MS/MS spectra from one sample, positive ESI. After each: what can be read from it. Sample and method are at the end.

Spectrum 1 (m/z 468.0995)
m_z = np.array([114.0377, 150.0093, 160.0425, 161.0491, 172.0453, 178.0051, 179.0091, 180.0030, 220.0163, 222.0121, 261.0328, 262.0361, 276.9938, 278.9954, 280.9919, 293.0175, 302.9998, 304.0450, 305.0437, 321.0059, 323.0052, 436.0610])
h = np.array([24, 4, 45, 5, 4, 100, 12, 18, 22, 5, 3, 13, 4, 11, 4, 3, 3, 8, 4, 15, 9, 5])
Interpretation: Tentatively COC(=O)C(NC(=O)c1c(-c2ccccc2Cl)noc1C)C1NC(C(=O)O)C(C)(C)S1 (C20H22ClN3O6S, [M+H]+). Likely class: Carboxylic acids and derivatives. (p = 0.66). Retention time: 296 s.
Peak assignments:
m/z 304.0450 C18H10NO2S+
m/z 278.9954 C12H7O6S+
m/z 178.0051 C9H5ClNO+
m/z 161.0491 C6H10ClN2O+
m/z 160.0425 C6H10NO2S+
m/z 114.0377 C5H8NS+
Ranked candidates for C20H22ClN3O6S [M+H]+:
COC(=O)C(NC(=O)c1c(-c2ccccc2Cl)noc1C)C1NC(C(=O)O)C(C)(C)S1 0.66
other 0.34

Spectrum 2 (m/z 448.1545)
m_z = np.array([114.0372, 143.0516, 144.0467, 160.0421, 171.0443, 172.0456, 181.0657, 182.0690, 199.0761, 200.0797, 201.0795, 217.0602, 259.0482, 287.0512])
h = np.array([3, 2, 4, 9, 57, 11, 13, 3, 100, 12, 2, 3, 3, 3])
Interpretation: Best ion formula, uncertain: C21H26N3O6S+. (p = 0.54). Retention time: 297 s.
Peak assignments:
m/z 160.0421 C6H10NO2S+
m/z 144.0467 C6H10NOS+

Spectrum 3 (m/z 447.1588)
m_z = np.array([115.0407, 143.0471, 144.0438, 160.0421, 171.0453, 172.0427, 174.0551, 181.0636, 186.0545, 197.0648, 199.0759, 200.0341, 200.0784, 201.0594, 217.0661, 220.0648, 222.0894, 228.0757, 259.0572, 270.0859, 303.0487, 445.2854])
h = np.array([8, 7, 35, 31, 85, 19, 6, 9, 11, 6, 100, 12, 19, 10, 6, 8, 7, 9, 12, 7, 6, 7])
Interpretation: Best ion formula, uncertain: C22H27N2O6S+. Likely class: Carboxylic acids and derivatives. This scan alone may not settle the call. (p = 0.76). Retention time: 300 s.
Peak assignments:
m/z 303.0487 C19H11O2S+
m/z 220.0648 C8H14NO4S+
m/z 201.0594 C9H13O3S+
m/z 200.0341 C11H6NO3+
m/z 197.0648 C10H13O2S+
m/z 186.0545 C11H8NO2+
m/z 181.0636 C5H13N2O3S+
m/z 174.0551 C10H8NO2+
m/z 172.0427 C7H10NO2S+
m/z 160.0421 C6H10NO2S+
m/z 144.0438 C9H6NO+
m/z 115.0407 C5H7O3+

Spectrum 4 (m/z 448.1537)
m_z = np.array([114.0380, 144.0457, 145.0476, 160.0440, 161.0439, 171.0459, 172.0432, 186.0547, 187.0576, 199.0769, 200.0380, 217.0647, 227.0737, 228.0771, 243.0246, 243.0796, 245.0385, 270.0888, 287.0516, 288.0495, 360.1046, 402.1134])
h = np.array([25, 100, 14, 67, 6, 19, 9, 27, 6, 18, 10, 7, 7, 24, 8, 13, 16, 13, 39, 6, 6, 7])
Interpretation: C21H26N3O6S+; most likely C21H25N3O6S as [M+H]+. No structure assigned. (p = 0.85). Retention time: 301 s.
Peak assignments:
m/z 402.1134 C19H20N3O5S+
m/z 360.1046 C17H18N3O4S+
m/z 270.0888 C14H12N3O3+
m/z 228.0771 C12H10N3O2+
m/z 227.0737 C11H15O3S+
m/z 200.0380 C8H10NO3S+
m/z 172.0432 C7H10NO2S+
m/z 171.0459 C11H7O2+
m/z 160.0440 C6H10NO2S+
m/z 144.0457 C9H6NO+
m/z 114.0380 C5H8NS+
Ranked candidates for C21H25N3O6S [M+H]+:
CCOC(=O)C(NC(=O)c1c(-c2ccccc2)noc1C)C1NC(C(=O)O)C(C)(C)S1 (in silico) 0.23
other 0.77

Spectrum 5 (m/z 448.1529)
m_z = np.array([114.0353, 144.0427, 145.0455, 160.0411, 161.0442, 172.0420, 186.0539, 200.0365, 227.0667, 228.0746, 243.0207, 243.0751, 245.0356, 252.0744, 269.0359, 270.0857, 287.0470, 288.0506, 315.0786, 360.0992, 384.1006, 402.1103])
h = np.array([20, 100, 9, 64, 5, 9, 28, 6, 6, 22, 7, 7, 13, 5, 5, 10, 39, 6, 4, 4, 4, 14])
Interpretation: C21H26N3O6S+; most likely C21H25N3O6S as [M+H]+. No structure assigned. Likely class: Carboxylic acids and derivatives. (p = 0.87). Retention time: 303 s.
Peak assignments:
m/z 402.1103 C19H20N3O5S+
m/z 384.1006 C19H18N3O4S+
m/z 227.0667 C9H11N2O5+
m/z 172.0420 C7H10NO2S+
m/z 160.0411 C9H6NO2+
Ranked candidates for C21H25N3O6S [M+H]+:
CCOC(=O)C(NC(=O)c1c(-c2ccccc2)noc1C)C1NC(C(=O)O)C(C)(C)S1 (in silico) 0.23
other 0.77

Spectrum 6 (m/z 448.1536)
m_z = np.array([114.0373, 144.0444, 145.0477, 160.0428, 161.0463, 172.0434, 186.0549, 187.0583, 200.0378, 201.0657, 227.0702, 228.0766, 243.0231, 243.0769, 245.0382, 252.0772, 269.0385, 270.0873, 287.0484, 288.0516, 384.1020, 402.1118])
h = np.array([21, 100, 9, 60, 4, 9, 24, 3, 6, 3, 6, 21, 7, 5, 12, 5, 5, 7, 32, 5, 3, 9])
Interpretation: C21H26N3O6S+; most likely C21H25N3O6S as [M+H]+. No structure assigned. Likely class: Carboxylic acids and derivatives. (p = 0.87). Retention time: 305 s.
Peak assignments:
m/z 402.1118 C19H20N3O5S+
m/z 287.0484 C14H11N2O3S+
m/z 270.0873 C14H12N3O3+
m/z 269.0385 C14H9N2O2S+
m/z 252.0772 C14H10N3O2+
m/z 243.0769 C13H11N2O3+
m/z 228.0766 C12H10N3O2+
m/z 200.0378 C8H10NO3S+
m/z 172.0434 C7H10NO2S+
m/z 160.0428 C6H10NO2S+
m/z 144.0444 C9H6NO+
m/z 114.0373 C5H8NS+
Ranked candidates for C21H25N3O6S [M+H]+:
CCOC(=O)C(NC(=O)c1c(-c2ccccc2)noc1C)C1NC(C(=O)O)C(C)(C)S1 (in silico) 0.23
other 0.77

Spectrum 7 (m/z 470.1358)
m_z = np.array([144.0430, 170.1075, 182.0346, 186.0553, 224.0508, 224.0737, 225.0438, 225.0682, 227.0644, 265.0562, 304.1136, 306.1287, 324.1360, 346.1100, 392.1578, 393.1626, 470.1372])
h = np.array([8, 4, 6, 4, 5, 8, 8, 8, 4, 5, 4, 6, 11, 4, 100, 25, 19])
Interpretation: C21H25N3NaO6S+; most likely C21H25N3O6S as [M+Na]+. No structure assigned. This ion alone may not settle the call. (p = 0.81). Retention time: 305 s.
Peak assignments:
m/z 470.1372 C21H25N3NaO6S+ precursor
m/z 392.1578 C20H23N3NaO4+
m/z 144.0430 C7H7NNaO+

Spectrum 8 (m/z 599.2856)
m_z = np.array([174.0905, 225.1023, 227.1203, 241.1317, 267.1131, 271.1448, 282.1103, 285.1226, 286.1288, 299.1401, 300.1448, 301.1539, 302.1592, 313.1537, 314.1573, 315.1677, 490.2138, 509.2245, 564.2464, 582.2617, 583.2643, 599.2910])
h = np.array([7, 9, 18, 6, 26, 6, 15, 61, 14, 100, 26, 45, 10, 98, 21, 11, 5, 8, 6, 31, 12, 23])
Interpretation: Tentatively C=CC1=C(C)C(=Cc2[nH]c(Cc3[nH]c(C=C4NC(=O)C(C)=C4C=C)c(C)c3CCC(=O)O)c(CCC(=O)OC)c2C)NC1=O or a related isomer (C34H38N4O6, [M+H]+). (p = 0.51). Retention time: 308 s.
Peak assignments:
m/z 599.2910 C34H39N4O6+ precursor
m/z 582.2617 C34H36N3O6+
m/z 564.2464 C34H34N3O5+
m/z 509.2245 C30H29N4O4+
m/z 490.2138 C31H28N3O3+
m/z 315.1677 C13H23N4O5+
m/z 299.1401 C17H19N2O3+
m/z 282.1103 C12H16N3O5+
m/z 271.1448 C16H19N2O2+
m/z 267.1131 C16H15N2O2+
m/z 227.1203 C14H15N2O+
m/z 225.1023 C14H13N2O+
Ranked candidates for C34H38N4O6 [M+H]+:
C=CC1=C(C)C(=Cc2[nH]c(Cc3[nH]c(C=C4NC(=O)C(C)=C4C=C)c(C)c3CCC(=O)O)c(CCC(=O)OC)c2C)NC1=O 0.10
C=CC1=C(C)C(=O)NC1=Cc1[nH]c(Cc2[nH]c(C=C3NC(=O)C(C)=C3C=C)c(C)c2CCC(=O)OC)c(CCC(=O)O)c1C 0.04
other 0.86

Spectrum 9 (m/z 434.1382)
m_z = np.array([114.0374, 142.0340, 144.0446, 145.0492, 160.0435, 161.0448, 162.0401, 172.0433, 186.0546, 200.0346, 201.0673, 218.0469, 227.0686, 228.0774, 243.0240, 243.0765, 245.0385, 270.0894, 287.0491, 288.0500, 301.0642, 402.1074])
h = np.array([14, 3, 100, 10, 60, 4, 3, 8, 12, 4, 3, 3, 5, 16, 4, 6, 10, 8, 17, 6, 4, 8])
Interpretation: Tentatively COC(=O)C(NC(=O)c1c(-c2ccccc2)noc1C)C1NC(C(=O)O)C(C)(C)S1 or a related isomer (C20H23N3O6S, [M+H]+). Likely class: Carboxylic acids and derivatives. (p = 0.52). Retention time: 315 s.
Peak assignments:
m/z 287.0491 C14H11N2O3S+
m/z 245.0385 C12H9N2O2S+
m/z 243.0765 C13H11N2O3+
m/z 243.0240 C12H7N2O2S+
m/z 228.0774 C12H10N3O2+
m/z 172.0433 C7H10NO2S+
m/z 160.0435 C6H10NO2S+
m/z 144.0446 C9H6NO+
m/z 114.0374 C5H8NS+
Ranked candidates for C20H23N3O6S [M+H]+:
COC(=O)C(NC(=O)c1c(-c2ccccc2)noc1C)C1NC(C(=O)O)C(C)(C)S1 0.25
other 0.75

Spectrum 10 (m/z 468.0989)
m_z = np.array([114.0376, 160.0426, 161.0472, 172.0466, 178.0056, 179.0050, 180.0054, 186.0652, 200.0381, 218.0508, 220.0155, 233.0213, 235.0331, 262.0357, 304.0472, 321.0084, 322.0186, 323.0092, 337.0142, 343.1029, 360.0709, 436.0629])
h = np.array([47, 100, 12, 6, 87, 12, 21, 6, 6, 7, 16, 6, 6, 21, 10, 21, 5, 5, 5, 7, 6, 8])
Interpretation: Tentatively COC(=O)C(NC(=O)c1c(-c2ccccc2Cl)noc1C)C1NC(C(=O)O)C(C)(C)S1 (C20H22ClN3O6S, [M+H]+). Likely class: Carboxylic acids and derivatives. (p = 0.66). Retention time: 316 s.
Peak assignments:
m/z 304.0472 C14H11ClN3O3+
m/z 262.0357 C12H8NO6+
m/z 200.0381 C8H10NO3S+
m/z 179.0050 C5H8ClN2OS+
m/z 178.0056 C9H5ClNO+
m/z 160.0426 C6H10NO2S+
m/z 114.0376 C5H8NS+
Ranked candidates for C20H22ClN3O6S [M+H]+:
COC(=O)C(NC(=O)c1c(-c2ccccc2Cl)noc1C)C1NC(C(=O)O)C(C)(C)S1 0.66
other 0.34

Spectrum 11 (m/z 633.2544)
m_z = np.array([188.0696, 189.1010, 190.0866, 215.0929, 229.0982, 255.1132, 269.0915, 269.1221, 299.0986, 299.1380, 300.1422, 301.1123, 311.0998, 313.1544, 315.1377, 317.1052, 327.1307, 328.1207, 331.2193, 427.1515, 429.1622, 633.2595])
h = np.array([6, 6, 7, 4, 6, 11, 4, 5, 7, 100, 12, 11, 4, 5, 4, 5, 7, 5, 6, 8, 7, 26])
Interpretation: Best ion formula, uncertain: C33H37N4O9+. The call may need more than this one scan. (p = 0.69). Retention time: 317 s.
Peak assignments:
m/z 633.2595 C33H37N4O9+ precursor
m/z 429.1622 C17H25N4O9+
m/z 331.2193 C23H27N2+
m/z 328.1207 C18H18NO5+
m/z 327.1307 C13H19N4O6+
m/z 299.0986 C11H15N4O6+
m/z 269.0915 C15H13N2O3+
m/z 255.1132 C15H15N2O2+
m/z 229.0982 C13H13N2O2+
m/z 190.0866 C11H12NO2+

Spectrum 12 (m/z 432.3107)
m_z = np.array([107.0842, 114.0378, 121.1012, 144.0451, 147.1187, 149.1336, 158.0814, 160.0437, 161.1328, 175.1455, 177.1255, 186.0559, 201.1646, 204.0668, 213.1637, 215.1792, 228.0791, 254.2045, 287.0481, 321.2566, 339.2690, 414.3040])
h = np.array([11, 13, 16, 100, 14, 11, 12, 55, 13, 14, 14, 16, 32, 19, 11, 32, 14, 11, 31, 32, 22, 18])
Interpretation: Likely Glycoursodeoxycholic acid, CC(CCC(=O)NCC(=O)O)C1CCC2C3C(O)CC4CC(O)CCC4(C)C3CCC12C or a close isomer (C26H43NO5, [M+H-H2O]+). (p = 0.77). Retention time: 319 s.
Peak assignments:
m/z 414.3040 C26H40NO3+
m/z 339.2690 C24H35O+
m/z 321.2566 C24H33+
m/z 215.1792 C16H23+
m/z 213.1637 C16H21+
m/z 204.0668 C11H10NO3+
m/z 201.1646 C15H21+
m/z 186.0559 C11H8NO2+
m/z 161.1328 C12H17+
m/z 158.0814 C7H12NO3+
m/z 149.1336 C11H17+
m/z 147.1187 C11H15+
m/z 144.0451 C9H6NO+
m/z 121.1012 C9H13+

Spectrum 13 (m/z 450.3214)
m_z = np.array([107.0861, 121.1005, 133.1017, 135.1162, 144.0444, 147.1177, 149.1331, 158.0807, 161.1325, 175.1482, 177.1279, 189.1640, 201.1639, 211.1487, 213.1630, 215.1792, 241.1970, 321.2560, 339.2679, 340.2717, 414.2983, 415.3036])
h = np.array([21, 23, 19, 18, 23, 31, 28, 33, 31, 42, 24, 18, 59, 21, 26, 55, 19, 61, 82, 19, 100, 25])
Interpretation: Likely Glycoursodeoxycholic acid, CC(CCC(=O)NCC(=O)O)C1CCC2C3C(O)CC4CC(O)CCC4(C)C3CCC12C (C26H43NO5, [M+H]+). (p = 0.83). Retention time: 321 s.
Peak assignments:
m/z 414.2983 C26H40NO3+
m/z 339.2679 C24H35O+
m/z 321.2560 C24H33+
m/z 241.1970 C18H25+
m/z 215.1792 C16H23+
m/z 213.1630 C16H21+
m/z 211.1487 C16H19+
m/z 201.1639 C15H21+
m/z 189.1640 C14H21+
m/z 177.1279 C12H17O+
m/z 175.1482 C13H19+
m/z 161.1325 C12H17+
m/z 158.0807 C7H12NO3+ (piece *C(C)CCC(=O)NCC(=O)O)
m/z 149.1331 C11H17+
m/z 147.1177 C11H15+
m/z 144.0444 C9H6NO+
m/z 135.1162 C10H15+
m/z 133.1017 C10H13+
m/z 121.1005 C9H13+
m/z 107.0861 C8H11+
Ranked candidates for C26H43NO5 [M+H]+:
Glycoursodeoxycholic acid, CC(CCC(=O)NCC(=O)O)C1CCC2C3C(O)CC4CC(O)CCC4(C)C3CCC12C 0.83
glycodeoxycholic acid, CC(CCC(=O)NCC(=O)O)C1CCC2C3CCC4CC(O)CCC4(C)C3CC(O)C12C 0.03
other 0.14

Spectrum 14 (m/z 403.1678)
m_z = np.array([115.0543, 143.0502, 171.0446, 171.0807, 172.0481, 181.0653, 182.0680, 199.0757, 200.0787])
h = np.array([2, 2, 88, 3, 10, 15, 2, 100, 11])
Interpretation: Candidate ion formulas, none certain: C24H23N2O4+ 0.14. Retention time: 324 s.

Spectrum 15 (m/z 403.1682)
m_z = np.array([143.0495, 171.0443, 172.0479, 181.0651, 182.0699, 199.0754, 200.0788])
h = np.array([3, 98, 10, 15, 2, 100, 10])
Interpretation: Candidate ion formulas, none certain: C21H27N2O4S+ 0.14. Retention time: 326 s.

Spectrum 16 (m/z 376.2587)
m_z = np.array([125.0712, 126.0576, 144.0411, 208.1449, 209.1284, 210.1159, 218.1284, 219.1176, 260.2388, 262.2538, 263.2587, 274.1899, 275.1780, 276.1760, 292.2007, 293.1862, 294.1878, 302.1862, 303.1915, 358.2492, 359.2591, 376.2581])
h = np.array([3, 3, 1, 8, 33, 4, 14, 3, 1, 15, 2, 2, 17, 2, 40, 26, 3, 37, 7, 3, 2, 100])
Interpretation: Tentatively CC(C)(C)C(=O)Nc1cc(NC(=O)C(C)(C)C)cc(NC(=O)C(C)(C)C)c1 (C21H33N3O3, [M+H]+). (p = 0.70). Retention time: 328 s.
Peak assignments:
m/z 376.2581 C21H34N3O3+ precursor
m/z 358.2492 C21H32N3O2+
m/z 302.1862 C17H24N3O2+
m/z 293.1862 C16H25N2O3+
m/z 292.2007 C16H26N3O2+
m/z 276.1760 C20H22N+
m/z 275.1780 C16H23N2O2+
m/z 274.1899 C16H24N3O+
m/z 262.2538 C18H32N+
m/z 218.1284 C12H16N3O+
m/z 209.1284 C11H17N2O2+
m/z 208.1449 C11H18N3O+
m/z 125.0712 C6H9N2O+
Ranked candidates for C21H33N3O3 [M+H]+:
CC(C)(C)C(=O)Nc1cc(NC(=O)C(C)(C)C)cc(NC(=O)C(C)(C)C)c1 0.70
other 0.30

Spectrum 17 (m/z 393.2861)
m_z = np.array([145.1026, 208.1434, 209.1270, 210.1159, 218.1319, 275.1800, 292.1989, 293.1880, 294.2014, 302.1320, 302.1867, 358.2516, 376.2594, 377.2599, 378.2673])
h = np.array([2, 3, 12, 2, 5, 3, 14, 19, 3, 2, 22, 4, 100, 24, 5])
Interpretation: Tentatively CC(C)(C)C(=O)Nc1cc(NC(=O)C(C)(C)C)cc(NC(=O)C(C)(C)C)c1 (C21H33N3O3, [M+NH4]+). Likely class: Benzene and substituted derivatives. (p = 0.67). Retention time: 331 s.
Peak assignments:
m/z 376.2594 C21H34N3O3+
m/z 293.1880 C16H25N2O3+
Ranked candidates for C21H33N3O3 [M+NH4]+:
CC(C)(C)C(=O)Nc1cc(NC(=O)C(C)(C)C)cc(NC(=O)C(C)(C)C)c1 0.67
N-[3,5-bis(2-methylbutanoylamino)phenyl]-2-methylbutanamide, CCC(C)C(=O)Nc1cc(NC(=O)C(C)CC)cc(NC(=O)C(C)CC)c1 0.05
other 0.28

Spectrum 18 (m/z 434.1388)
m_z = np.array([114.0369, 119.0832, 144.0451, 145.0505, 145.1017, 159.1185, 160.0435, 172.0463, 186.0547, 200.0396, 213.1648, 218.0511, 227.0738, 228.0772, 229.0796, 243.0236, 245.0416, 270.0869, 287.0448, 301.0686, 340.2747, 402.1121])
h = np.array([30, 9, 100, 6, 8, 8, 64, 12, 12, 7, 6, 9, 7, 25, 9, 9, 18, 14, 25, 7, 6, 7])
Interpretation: Tentatively COC(=O)C(NC(=O)c1c(-c2ccccc2)noc1C)C1NC(C(=O)O)C(C)(C)S1 or a related isomer (C20H23N3O6S, [M+H]+). (p = 0.51). Retention time: 348 s.
Peak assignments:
m/z 402.1121 C19H20N3O5S+
m/z 270.0869 C14H12N3O3+
m/z 245.0416 C17H9S+
m/z 243.0236 C12H7N2O2S+
m/z 228.0772 C12H10N3O2+
m/z 227.0738 C11H15O3S+
m/z 213.1648 C16H21+
m/z 200.0396 C8H10NO3S+
m/z 160.0435 C6H10NO2S+
m/z 159.1185 C12H15+
m/z 145.1017 C11H13+
m/z 144.0451 C9H6NO+
m/z 119.0832 C4H11N2O2+
m/z 114.0369 C5H8NS+
Ranked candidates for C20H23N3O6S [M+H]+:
COC(=O)C(NC(=O)c1c(-c2ccccc2)noc1C)C1NC(C(=O)O)C(C)(C)S1 0.24
other 0.76

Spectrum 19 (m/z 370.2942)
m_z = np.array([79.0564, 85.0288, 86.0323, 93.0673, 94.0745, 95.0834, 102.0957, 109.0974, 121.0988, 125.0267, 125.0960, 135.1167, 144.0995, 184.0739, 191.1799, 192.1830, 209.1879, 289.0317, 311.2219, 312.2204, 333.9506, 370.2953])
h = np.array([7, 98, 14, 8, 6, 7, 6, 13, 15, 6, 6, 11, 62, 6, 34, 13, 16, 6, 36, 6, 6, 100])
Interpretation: Tentatively the lipid CAR 14:1 (C21H40NO4, [M]+). This scan alone may not settle the call. (p = 0.54). Retention time: 350 s.
Peak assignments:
m/z 370.2953 C21H40NO4+ precursor
m/z 312.2204 C17H30NO4+
m/z 311.2219 C18H31O4+
m/z 191.1799 C14H23+
m/z 135.1167 C10H15+
m/z 125.0960 C8H13O+
m/z 85.0288 C4H5O2+

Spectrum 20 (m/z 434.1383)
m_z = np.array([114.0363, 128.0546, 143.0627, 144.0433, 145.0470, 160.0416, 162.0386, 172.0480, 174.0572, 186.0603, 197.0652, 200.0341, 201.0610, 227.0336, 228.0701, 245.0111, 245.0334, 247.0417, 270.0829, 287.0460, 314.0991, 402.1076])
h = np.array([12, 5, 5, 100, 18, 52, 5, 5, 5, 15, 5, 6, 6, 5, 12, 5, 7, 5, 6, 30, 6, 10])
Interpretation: Tentatively COC(=O)C(NC(=O)c1c(-c2ccccc2)noc1C)C1NC(C(=O)O)C(C)(C)S1 or a related isomer (C20H23N3O6S, [M+H]+). (p = 0.51). Retention time: 353 s.
Peak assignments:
m/z 314.0991 C16H16N3O2S+
m/z 228.0701 C10H14NO3S+
m/z 186.0603 C8H12NO2S+
m/z 174.0572 C7H12NO2S+
m/z 162.0386 C9H8NS+
m/z 144.0433 C9H6NO+
m/z 143.0627 C6H11N2S+
m/z 128.0546 C6H10NS+
m/z 114.0363 C5H8NS+
Ranked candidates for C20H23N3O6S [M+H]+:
COC(=O)C(NC(=O)c1c(-c2ccccc2)noc1C)C1NC(C(=O)O)C(C)(C)S1 0.24
other 0.76

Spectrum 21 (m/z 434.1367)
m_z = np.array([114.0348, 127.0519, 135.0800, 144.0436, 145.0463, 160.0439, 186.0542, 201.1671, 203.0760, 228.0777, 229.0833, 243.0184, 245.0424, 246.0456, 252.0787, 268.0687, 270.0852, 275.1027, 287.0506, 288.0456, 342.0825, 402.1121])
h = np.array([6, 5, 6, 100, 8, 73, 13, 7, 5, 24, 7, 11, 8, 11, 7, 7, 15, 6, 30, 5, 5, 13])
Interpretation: Tentatively COC(=O)C(NC(=O)c1c(-c2ccccc2)noc1C)C1NC(C(=O)O)C(C)(C)S1 or a related isomer (C20H23N3O6S, [M+H]+). (p = 0.51). Retention time: 354 s.
Peak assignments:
m/z 402.1121 C19H20N3O5S+
m/z 342.0825 C18H16NO4S+
m/z 288.0456 C13H10N3O3S+
m/z 275.1027 C14H15N2O4+
m/z 246.0456 C9H12NO5S+
m/z 245.0424 C17H9S+
m/z 228.0777 C12H10N3O2+
m/z 203.0760 C9H15O3S+
m/z 160.0439 C6H10NO2S+
m/z 144.0436 C9H6NO+
m/z 135.0800 C9H11O+
m/z 127.0519 C5H7N2O2+
Ranked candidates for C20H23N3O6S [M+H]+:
COC(=O)C(NC(=O)c1c(-c2ccccc2)noc1C)C1NC(C(=O)O)C(C)(C)S1 0.24
other 0.76

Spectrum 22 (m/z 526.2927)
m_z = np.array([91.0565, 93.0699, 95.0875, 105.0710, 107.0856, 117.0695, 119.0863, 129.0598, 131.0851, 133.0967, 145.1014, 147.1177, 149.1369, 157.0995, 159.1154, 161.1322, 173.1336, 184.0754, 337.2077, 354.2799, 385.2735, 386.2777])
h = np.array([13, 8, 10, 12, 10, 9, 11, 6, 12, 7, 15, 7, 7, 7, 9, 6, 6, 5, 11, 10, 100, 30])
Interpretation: Composition C27H45NO7P+; not identified further. Retention time: 371 s.

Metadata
Sample origin: Homo sapiens
Mass spectrometer: maXis
Sample metadata: material: plasma
Title: S aureus infection biomarkers
Keywords: GNPS, Metabolomics, plasma, human
